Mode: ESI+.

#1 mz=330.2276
	81.0700=3.1
	95.0856=4.7 C7H11+
	107.0493=100.0 C7H7O+
	121.0650=10.3 C8H9O+
	121.1014=3.3
	130.1230=13.2
	133.0651=61.5 C9H9O+ (C8H23NO4 lost)
	144.1386=8.4
	147.0807=26.8 C10H11O+ (C7H21NO4 lost)
	149.0599=25.9 C9H9O2+ (C8H23NO3 lost)
	149.0961=3.3
	169.0861=3.7
	177.0912=3.5
	191.1070=23.5
	209.1175=19.7
	295.1906=12.8 C17H27O4+ (H2O + NH3 lost)
	295.2271=3.4
	297.1487=10.2
Interpretation: Ion C17H32NO5+, likely [M+NH4]+ of C17H28O5; structure open. This scan alone may not settle the call. (p = 0.87). tR 3.7 min.

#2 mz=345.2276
	81.0701=37.3 C6H9+
	85.0286=40.2 C4H5O2+
	93.0700=33.8 C7H9+
	95.0856=32.8 C7H11+
	107.0856=38.3 C8H11+
	121.0650=46.8 C8H9O+
	121.1014=39.1 C9H13+
	123.0443=100.0 C7H7O2+
	123.0807=31.8 C8H11O+
	125.0964=48.4 C8H13O+
	147.0808=34.5 C10H11O+ (C8H22O5 lost)
	149.0600=61.0 C9H9O2+ (C9H24O4 lost)
	153.0912=30.2 C9H13O2+ (C9H20O4 lost)
	155.1069=33.2 C9H15O2+ (C9H18O4 lost)
	163.0754=51.0 C10H11O2+ (C8H22O4 lost)
	275.2011=35.2
	291.1958=46.8 C18H27O3+ (3 H2O lost)
	293.2113=33.1
Interpretation: Best ion formula, uncertain: C18H33O6+. (p = 0.84). tR 3.7 min.

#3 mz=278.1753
	69.0702=2.4
	86.0965=100.0 C5H12N+ from *N1CCCCC1
	87.0999=5.7
	112.0758=5.2 C6H10NO+ from *C(=O)N1CCCCC1
	149.0599=5.3 C9H9O2+ (C7H15NO lost)
	157.0497=4.1
	168.1384=7.0 C10H18NO+ from *CCCCC(=O)N1CCCCC1
	193.0865=4.0 C11H13O3+ from *C(=O)CCCCc1ccc(O)c(O)c1
	260.1649=1.9
	278.1753=71.0 precursor
Interpretation: [M+H]+ of C16H23NO3, probably O=C(CCCCc1ccc(O)c(O)c1)N1CCCCC1. (p = 0.80). tR 3.7 min.
Structure candidates for C16H23NO3 [M+H]+, most likely first: O=C(CCCCc1ccc(O)c(O)c1)N1CCCCC1: 0.80; something else: 0.20

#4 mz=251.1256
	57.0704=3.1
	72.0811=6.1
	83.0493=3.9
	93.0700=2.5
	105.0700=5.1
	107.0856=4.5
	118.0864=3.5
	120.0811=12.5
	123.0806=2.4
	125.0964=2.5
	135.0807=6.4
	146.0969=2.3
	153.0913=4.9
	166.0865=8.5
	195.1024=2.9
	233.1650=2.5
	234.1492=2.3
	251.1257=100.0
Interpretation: Low-mass fragments fit 153.0913 C9H13O2+, 146.0969 C10H12N+, 125.0964 C8H13O+, 123.0806 C8H11O+, 120.0811 C8H10N+, 118.0864 C5H12NO2+, 107.0856 C8H11+, 93.0700 C7H9+, 83.0493 C5H7O+, 72.0811 C4H10N+, 57.0704 C4H9+. Often a marker: 120.0811 (phenylalanine immonium); isomers are possible. tR 3.7 min.

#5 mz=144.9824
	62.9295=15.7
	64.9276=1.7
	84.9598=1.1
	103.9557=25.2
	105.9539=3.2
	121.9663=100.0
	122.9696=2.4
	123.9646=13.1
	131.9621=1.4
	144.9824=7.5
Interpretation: Likely inorganic or metal-containing ion. (p = 0.80). tR 3.7 min.

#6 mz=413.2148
	71.0494=5.4 C4H7O+
	81.0700=6.4 C6H9+
	95.0856=7.9 C7H11+
	107.0494=10.4 C7H7O+
	107.0856=6.7 C8H11+
	109.0650=6.3 C7H9O+
	119.0856=8.4 C9H11+
	121.1014=7.2 C9H13+
	123.0805=5.8 C8H11O+
	125.0964=6.7 C8H13O+
	133.1016=5.5 C10H13+
	137.0602=5.5 C8H9O2+
	143.1069=6.4 C8H15O2+
	145.1014=6.0 C11H13+
	184.1125=11.5
	212.1072=19.0
	250.1076=6.2
	413.2148=100.0 precursor
Interpretation: Ion C19H34NaO8+, likely [M+Na]+ of C19H34O8; structure open. This scan alone may not settle the call. (p = 0.77). tR 3.7 min.

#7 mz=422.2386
	97.1015=22.8 C7H13+
	125.0964=32.2 C8H13O+
	133.0651=37.4 C9H9O+
	137.0600=24.0 C8H9O2+
	143.0706=36.7 C7H11O3+
	149.0599=22.1 C9H9O2+
	189.1125=21.4 C9H17O4+
	199.0968=36.3 C10H15O4+
	213.1124=22.6 C11H17O4+
	217.1072=36.3 C10H17O5+
	227.1279=100.0 C12H19O4+ (C7H17NO5 lost)
	245.1385=39.0 C12H21O5+ (C7H15NO4 lost)
	255.1496=24.2
	287.0913=25.1
	353.2470=26.4
	371.2585=27.6
	387.2014=67.0 C19H31O8+ (H2O + NH3 lost)
	387.2534=29.7
Interpretation: Best ion formula, uncertain: C19H36NO9+. tR 3.7 min.

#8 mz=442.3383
	57.0340=7.5 C3H5O+
	59.0496=100.0 C3H7O+
	60.0529=3.6
	89.0598=3.5
	99.0441=4.4 C5H7O2+
	107.0857=3.9
	117.0912=32.7 C6H13O2+
	121.0650=6.8 C8H9O+
	125.0965=3.5
	147.0806=11.3 C10H11O+
	159.1170=4.0
	175.1331=10.2 C9H19O3+
	253.1953=4.6
	255.2109=11.1
	256.2146=3.5
	353.2487=7.8
	371.2583=16.1
	389.2697=7.9
Interpretation: [M+NH4]+ of C21H44O8, probably PPG (7), CC(O)COC(C)COC(C)COC(C)COC(C)COC(C)COC(C)CO. This scan alone may not settle the call. (p = 0.76). tR 3.7 min.
Structure candidates for C21H44O8 [M+NH4]+, most likely first: PPG (7), CC(O)COC(C)COC(C)COC(C)COC(C)COC(C)COC(C)CO: 0.76; CC(O)COCC(C)OCC(C)OCC(C)OCC(C)OCC(C)OCC(C)O: 0.03; something else: 0.21

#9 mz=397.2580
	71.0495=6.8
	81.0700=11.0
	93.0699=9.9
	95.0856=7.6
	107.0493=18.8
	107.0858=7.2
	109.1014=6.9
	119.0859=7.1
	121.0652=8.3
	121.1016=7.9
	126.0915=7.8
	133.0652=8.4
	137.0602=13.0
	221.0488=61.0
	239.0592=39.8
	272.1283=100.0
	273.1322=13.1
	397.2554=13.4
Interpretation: Low-mass fragments fit 137.0602 C8H9O2+, 126.0915 C7H12NO+, 121.1016 C9H13+, 121.0652 C8H9O+, 119.0859 C9H11+, 109.1014 C8H13+, 107.0858 C8H11+, 107.0493 C7H7O+, 95.0856 C7H11+, 93.0699 C7H9+, 81.0700 C6H9+, 71.0495 C4H7O+. tR 3.7 min.

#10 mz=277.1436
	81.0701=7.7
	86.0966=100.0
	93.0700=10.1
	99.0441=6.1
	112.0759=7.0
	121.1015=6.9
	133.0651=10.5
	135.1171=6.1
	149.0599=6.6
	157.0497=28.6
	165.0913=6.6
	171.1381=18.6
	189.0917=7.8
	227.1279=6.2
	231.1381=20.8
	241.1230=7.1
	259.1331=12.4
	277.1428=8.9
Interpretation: Neutral losses: H2O to 259.1331, CH2O2 to 231.1381. Low-mass fragments fit 171.1381 C10H19O2+, 165.0913 C10H13O2+, 157.0497 C7H9O4+, 135.1171 C10H15+, 121.1015 C9H13+, 112.0759 C6H10NO+, 99.0441 C5H7O2+, 93.0700 C7H9+, 86.0966 C5H12N+, 81.0701 C6H9+. Often a marker: 86.0966 (leucine or isoleucine immonium); isomers are possible. tR 3.8 min.

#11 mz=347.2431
	67.0546=13.3 C5H7+
	81.0701=21.1 C6H9+
	93.0700=11.2 C7H9+
	95.0856=19.8 C7H11+
	107.0857=13.1 C8H11+
	109.1014=16.6 C8H13+
	121.1014=18.3 C9H13+
	133.1015=13.2 C10H13+
	147.1170=12.0 C11H15+
	153.0912=13.1 C9H13O2+ (C9H22O4 lost)
	159.1169=9.4 C12H15+ (C6H20O6 lost)
	167.1069=11.7 C10H15O2+ (C8H20O4 lost)
	257.1901=15.0 C18H25O+ (H10O5 lost)
	275.2007=77.0 C18H27O2+ (H8O4 lost)
	276.2041=17.0
	293.2112=100.0 C18H29O3+ (3 H2O lost)
	294.2147=23.5
	311.2218=11.7 C18H31O4+ (2 H2O lost)
Interpretation: Ion C18H35O6+, likely [M+H]+ of C18H34O6; structure open. (p = 1.00). tR 3.8 min.
Structure candidates for C18H34O6 [M+H]+, most likely first: Phloionic acid, O=C(O)CCCCCCCC(O)C(O)CCCCCCCC(=O)O: 0.30; something else: 0.70

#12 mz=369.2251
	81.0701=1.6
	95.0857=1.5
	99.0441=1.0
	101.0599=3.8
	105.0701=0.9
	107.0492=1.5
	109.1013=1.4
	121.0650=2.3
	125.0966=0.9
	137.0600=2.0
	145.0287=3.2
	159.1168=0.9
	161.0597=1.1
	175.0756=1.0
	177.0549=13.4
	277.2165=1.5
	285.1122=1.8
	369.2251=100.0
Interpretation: The ion is C18H34NaO6+. This ion alone may not settle the call. tR 3.8 min.

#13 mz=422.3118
	67.0546=55.8 C5H7+
	71.0859=36.7 C5H11+
	81.0701=79.0 C6H9+
	97.1013=39.6 C7H13+
	99.0805=42.3 C6H11O+
	109.1014=27.0 C8H13+
	123.1170=64.0 C9H15+
	125.0964=56.4 C8H13O+
	151.1120=32.8 C10H15O+
	155.1069=29.5 C9H15O2+
	161.1326=30.2 C12H17+
	173.1175=60.3 C9H17O3+
	177.1276=29.9 C12H17O+
	179.1433=27.6 C12H19O+
	189.1125=60.5 C9H17O4+
	195.1384=46.0 C12H19O2+
	215.1645=31.9 C12H23O3+
	277.2163=100.0 C18H29O2+ (C3H15NO5 lost)
Interpretation: Probably MG 18:1;O3, C21H40O7, as [M+NH4]+. (p = 0.84). tR 3.8 min.

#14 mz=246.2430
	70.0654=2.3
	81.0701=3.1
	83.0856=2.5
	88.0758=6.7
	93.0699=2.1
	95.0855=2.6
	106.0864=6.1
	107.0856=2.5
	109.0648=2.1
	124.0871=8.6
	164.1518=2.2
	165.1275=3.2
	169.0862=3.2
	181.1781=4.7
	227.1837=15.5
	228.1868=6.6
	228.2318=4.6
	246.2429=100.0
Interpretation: Best ion formula, uncertain: C14H32NO2+. tR 3.8 min.

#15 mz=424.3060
	81.0700=40.3 C6H9+
	93.0700=31.5 C7H9+
	109.1015=31.0 C8H13+
	145.1015=41.4 C11H13+
	147.1170=36.2 C11H15+
	149.0963=51.1 C10H13O+
	213.1639=26.5 C16H21+
	245.1539=54.2
	307.2419=38.7 C23H31+ (CH11NO5 lost)
	325.2529=46.5 C23H33O+ (CH9NO4 lost)
	335.2369=26.9 C24H31O+ (H11NO4 lost)
	353.2475=100.0 C24H33O2+ (H9NO3 lost)
	355.2633=57.1
	371.2581=61.8 C24H35O3+ (2 H2O + NH3 lost)
	373.2741=39.0
	389.2690=91.1 C24H37O4+ (H2O + NH3 lost)
	390.2714=29.6
	407.2805=33.2 C24H39O5+ (NH3 lost)
Interpretation: Likely 3-alpha-7-beta-12-keto, CC(CCC(=O)O)C1CCC2C3C(O)CC4CC(O)CCC4(C)C3CC(=O)C12C or a close isomer (C24H38O5, [M+NH4]+). (p = 0.81). tR 3.8 min.
Structure candidates for C24H38O5 [M+NH4]+, most likely first: 3-alpha-7-beta-12-keto, CC(CCC(=O)O)C1CCC2C3C(O)CC4CC(O)CCC4(C)C3CC(=O)C12C: 0.45; CC(CCC(=O)O)C1CCC2C3CCC4CC(O)CCC4(C)C3C(O)C(=O)C12C: 0.12; 3alpha,9alpha-Dihydroxy-11-oxo-5beta-cholan-24-oic Acid, CC(CCC(=O)O)C1CCC2C3CCC4CC(O)CCC4(C)C3(O)C(=O)CC12C: 0.05; CC(CCC(=O)O)C1CCC2C3CC(O)C4CC(O)CCC4(C)C3CC(=O)C12C: 0.05; CC(CCC(=O)O)C1CCC2C3CCC4CC(O)CCC4(C)C3CC(=O)OC12C: 0.04; something else: 0.29

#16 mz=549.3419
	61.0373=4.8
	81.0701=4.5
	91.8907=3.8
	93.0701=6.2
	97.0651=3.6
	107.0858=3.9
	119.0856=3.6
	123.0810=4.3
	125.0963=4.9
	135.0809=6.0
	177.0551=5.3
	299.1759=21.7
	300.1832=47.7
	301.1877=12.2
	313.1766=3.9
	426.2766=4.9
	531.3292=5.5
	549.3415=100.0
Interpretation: Low-mass fragments fit 135.0809 C9H11O+, 125.0963 C8H13O+, 123.0810 C8H11O+, 119.0856 C9H11+, 107.0858 C8H11+, 97.0651 C6H9O+, 93.0701 C7H9+, 81.0701 C6H9+. tR 3.8 min.

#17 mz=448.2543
	79.0545=5.1 C6H7+
	81.0701=10.6 C6H9+
	95.0856=11.2 C7H11+
	97.1012=11.6 C7H13+
	107.0857=5.4 C8H11+
	123.0806=30.6 C8H11O+
	125.0964=20.2 C8H13O+
	141.0913=7.4 C8H13O2+
	151.0756=6.5 C9H11O2+
	171.1018=8.2 C9H15O3+
	187.0969=8.7 C9H15O4+
	189.1125=16.2 C9H17O4+
	227.1279=100.0 C12H19O4+
	228.1313=14.3
	243.1228=13.4 C12H19O5+
	245.1383=18.8 C12H21O5+
	413.2169=29.3 C21H33O8+ (H2O + NH3 lost)
	414.2200=6.8
Interpretation: Best ion formula, uncertain: C21H38NO9+. tR 3.9 min.

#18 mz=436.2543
	83.0856=50.3 C6H11+
	97.1013=33.1 C7H13+
	107.0858=14.5 C8H11+
	111.0806=22.8 C7H11O+
	123.0555=15.7
	125.0963=45.8 C8H13O+
	144.0445=23.7
	157.0860=24.6 C8H13O3+
	171.1019=16.2 C9H15O3+
	175.0967=39.1 C8H15O4+
	189.1124=40.4 C9H17O4+
	213.1125=78.2 C11H17O4+
	227.1278=100.0 C12H19O4+
	231.1227=44.4 C11H19O5+
	245.1384=43.4 C12H21O5+ (C8H17NO4 lost)
	383.2065=23.8 C20H31O7+ (2 H2O + NH3 lost)
	401.2169=87.7 C20H33O8+ (H2O + NH3 lost)
	402.2198=19.2
Interpretation: Best ion formula, uncertain: C20H38NO9+. (p = 0.85). tR 3.9 min.

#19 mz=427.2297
	59.0497=7.6 C3H7O+
	59.0608=15.6
	81.0701=8.2 C6H9+
	83.0492=6.8 C5H7O+
	85.0649=6.6 C5H9O+
	95.0856=8.9 C7H11+
	99.0442=5.6 C5H7O2+
	107.0856=7.4 C8H11+
	109.0650=8.5 C7H9O+
	119.0860=6.1 C9H11+
	121.0653=9.3 C8H9O+
	121.1015=5.4 C9H13+
	123.0806=6.5 C8H11O+
	133.0650=6.7 C9H9O+
	137.0602=8.3 C8H9O2+
	149.0599=8.3 C9H9O2+
	375.2170=5.6
	427.2306=100.0 precursor
Interpretation: Best ion formula, uncertain: C20H36NaO8+. This scan alone may not settle the call. (p = 0.71). tR 3.9 min.

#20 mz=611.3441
	83.0857=1.2
	108.0809=15.4 C7H10N+
	126.0915=4.2 C7H12NO+
	150.0915=31.3 C9H12NO+
	151.0948=3.5
	168.1021=100.0 C9H14NO2+
	169.1054=9.7
	180.1022=2.3
	233.1649=4.1 C14H21N2O+
	275.1754=17.5 C16H23N2O2+
	276.1790=2.8
	293.1861=43.8 C16H25N2O3+
	294.1898=7.9
Interpretation: Best ion formula, uncertain: C33H47N4O7+. (p = 0.85). tR 3.9 min.

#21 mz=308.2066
	57.0703=8.1 C4H9+
	81.0701=12.8 C6H9+
	85.0650=7.6 C5H9O+
	89.0598=35.9 C4H9O2+
	95.0856=9.8 C7H11+
	101.0962=7.4 C6H13O+
	107.0704=16.7 C4H11O3+
	109.1014=11.1 C8H13+ (C6H17NO6 lost)
	111.0442=18.1 C6H7O2+ (C8H23NO4 lost)
	145.1226=25.6 C8H17O2+ (C6H13NO4 lost)
	147.0443=21.5 C9H7O2+ (C5H23NO4 lost)
	155.0704=25.6 C8H11O3+ (C6H19NO3 lost)
	163.1330=60.9 C8H19O3+ (C6H11NO3 lost)
	173.0811=100.0
	174.0844=9.5
	217.1072=7.4
	255.1598=8.8 C14H23O4+ (2 H2O + NH3 lost)
	291.1960=8.2
Interpretation: The ion is C14H30NO6+. (p = 1.00). tR 3.9 min.

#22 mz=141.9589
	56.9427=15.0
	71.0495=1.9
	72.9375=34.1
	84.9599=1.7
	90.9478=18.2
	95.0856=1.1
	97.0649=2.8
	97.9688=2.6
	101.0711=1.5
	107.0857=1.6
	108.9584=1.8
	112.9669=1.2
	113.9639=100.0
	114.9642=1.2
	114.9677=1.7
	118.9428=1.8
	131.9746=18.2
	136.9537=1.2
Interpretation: Likely inorganic or metal-containing ion. (p = 0.80). tR 3.9 min.

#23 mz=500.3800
	57.0340=7.7 C3H5O+
	59.0496=100.0 C3H7O+
	60.0530=3.1
	81.0701=4.2 C6H9+
	83.0494=2.4
	93.0701=2.5
	95.0856=2.7
	99.0441=4.0
	107.0857=3.4
	109.1012=2.7
	115.0756=4.3 C6H11O2+
	117.0912=32.0 C6H13O2+
	121.0650=2.4
	149.0963=2.2
	165.0909=2.4
	175.1331=11.7 C9H19O3+
	177.0552=2.6
	233.1751=4.1 C12H25O4+
Interpretation: [M+NH4]+ of C24H50O9; best candidate, uncertain: PPG (8), CC(O)COC(C)COC(C)COC(C)COC(C)COC(C)COC(C)COC(C)CO. (p = 0.57). tR 4.0 min.
Structure candidates for C24H50O9 [M+NH4]+, most likely first: PPG (8), CC(O)COC(C)COC(C)COC(C)COC(C)COC(C)COC(C)COC(C)CO: 0.57; CC(O)COC(C)COC(C)COC(C)COCC(C)OCC(C)OCC(C)OCC(C)O: 0.08; something else: 0.35

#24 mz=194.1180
	58.0656=18.4 C3H8N+ (C8H8O2 lost)
	81.0700=5.5 C6H9+ (C5H7NO2 lost)
	89.0598=19.9
	93.0699=8.9 C7H9+ (C4H7NO2 lost)
	107.0857=8.6 C8H11+ (C3H5NO2 lost)
	109.9590=18.4
	113.9639=10.5
	119.0494=38.0 C8H7O+ (C3H9NO lost)
	120.0527=71.8
	130.0172=6.6
	131.9746=6.4
	135.0443=49.5 C8H7O2+ (C3H9N lost)
	135.0807=5.1 C9H11O+ (C2H5NO lost)
	135.1171=21.9 C10H15+ (CHNO2 lost)
	136.0478=5.0
	137.0964=6.6 C9H13O+ (C2H3NO lost)
	170.9733=6.2
	194.1181=100.0 precursor
Interpretation: Ion C11H16NO2+, likely [M+H]+ of C11H15NO2; structure open. This scan alone may not settle the call. (p = 0.75). tR 4.0 min.

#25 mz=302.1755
	69.0702=9.4 C5H9+
	84.0809=10.4 C5H10N+
	86.0965=70.4 C5H12N+
	112.0759=29.8 C6H10NO+ (C12H14O2 lost)
	113.0793=7.1
	123.0443=25.9 C7H7O2+ (C11H17NO lost)
	149.0600=12.8 C9H9O2+ (C9H15NO lost)
	161.0961=26.1 C11H13O+ (C7H11NO2 lost)
	166.0864=15.7 C9H12NO2+ (C9H12O lost)
	171.0804=9.2 C12H11O+ (C6H13NO2 lost)
	175.1121=13.0 C12H15O+ (C6H9NO2 lost)
	180.1387=13.0 C11H18NO+ (C7H6O2 lost)
	189.0913=11.8 C12H13O2+ (C6H11NO lost)
	216.0736=11.5
	243.1493=95.8
	249.1856=7.9
	257.1292=7.8
	302.1756=100.0 precursor
Interpretation: Ion C18H24NO3+, likely [M+H]+ of C18H23NO3; structure open. (p = 0.89). tR 4.0 min.
Structure candidates for C18H23NO3 [M+H]+, most likely first: O=C(C=CC=CCCc1ccc(O)c(O)c1)N1CCCCC1 (in silico): 0.22; something else: 0.78

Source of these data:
Source: Homo sapiens
Instrument: Q Exactive
Study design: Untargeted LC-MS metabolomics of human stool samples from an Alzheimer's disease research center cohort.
This injection: material: stool
Dataset: U19 Stanford ADRC Samples
Tags: metabolomics, stool samples
